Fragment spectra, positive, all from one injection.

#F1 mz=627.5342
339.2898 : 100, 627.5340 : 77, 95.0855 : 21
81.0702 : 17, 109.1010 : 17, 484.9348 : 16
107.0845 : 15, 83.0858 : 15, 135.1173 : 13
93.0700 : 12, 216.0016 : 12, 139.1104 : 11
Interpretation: C41H71O4+; most likely C41H72O5 as [M+H-H2O]+. No structure assigned. Class: Glycerolipids.

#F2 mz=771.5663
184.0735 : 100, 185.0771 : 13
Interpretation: Likely the lipid PC 34:4 (C42H76NO8P, [M+NH4]+).

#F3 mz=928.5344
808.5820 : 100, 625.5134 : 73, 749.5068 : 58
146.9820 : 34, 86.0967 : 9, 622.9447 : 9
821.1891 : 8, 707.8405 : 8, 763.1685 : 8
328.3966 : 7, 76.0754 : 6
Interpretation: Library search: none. No formula scored well. Low-mass fragments fit 86.0967 C5H12N+, 76.0754 C3H10NO+.

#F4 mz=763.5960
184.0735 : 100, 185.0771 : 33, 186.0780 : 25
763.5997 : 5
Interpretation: Ion formula probably C41H84N2O8P+.

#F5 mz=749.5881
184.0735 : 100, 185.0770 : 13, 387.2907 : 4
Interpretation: Likely the lipid PC 33:0 (C41H82NO8P, [M+H]+). What was isolated is the M+1 isotope of that ion.

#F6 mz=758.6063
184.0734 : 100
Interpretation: C43H85NO7P+; most likely C43H84NO7P as [M+H]+. No structure assigned. Class: Glycerophospholipids.

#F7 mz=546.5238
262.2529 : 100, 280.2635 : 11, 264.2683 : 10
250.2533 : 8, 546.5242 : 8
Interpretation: Tentatively the lipid Cer 36:2;O2 (C36H69NO3, [M+H-H2O]+).

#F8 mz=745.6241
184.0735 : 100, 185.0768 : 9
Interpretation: Likely the lipid SM 37:1;O2 (C42H85N2O6P, [M+H]+).

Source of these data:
Sample origin: Homo sapiens
Instrument: Thermo Q Exactive Orbitrap
Sample metadata: material: LNCaP AI cells; strain: LNCaP AI; method: positive polarity, reversed-phase C18; extract: butanol-methanol (1:1); chromatography: Reversed phase; Acquity CSH C18 (100 x 2.1mm, 1.7um)
Title: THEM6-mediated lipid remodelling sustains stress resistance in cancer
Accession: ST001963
